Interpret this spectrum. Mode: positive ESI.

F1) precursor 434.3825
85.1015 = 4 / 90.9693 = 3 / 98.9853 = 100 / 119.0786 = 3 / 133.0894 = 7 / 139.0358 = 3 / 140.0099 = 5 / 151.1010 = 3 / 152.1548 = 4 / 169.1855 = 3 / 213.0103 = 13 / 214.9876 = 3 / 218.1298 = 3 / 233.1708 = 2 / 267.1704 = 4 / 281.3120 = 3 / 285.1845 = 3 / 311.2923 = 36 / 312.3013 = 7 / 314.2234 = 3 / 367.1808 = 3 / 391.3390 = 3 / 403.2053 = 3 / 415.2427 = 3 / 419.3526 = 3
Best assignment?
C24H52NO5+; most likely C24H48O5 as [M+NH4]+. No structure assigned. Much of the strong signal is not assigned to this ion. It comes off at 493 s.

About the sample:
Source: Homo sapiens
Acquired on: maXis impact HD
This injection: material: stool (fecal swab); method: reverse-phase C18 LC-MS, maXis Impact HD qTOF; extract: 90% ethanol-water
Title: American Gut Phase 1 - Metabolomics
Tags: human, stool, fecal, metabolome
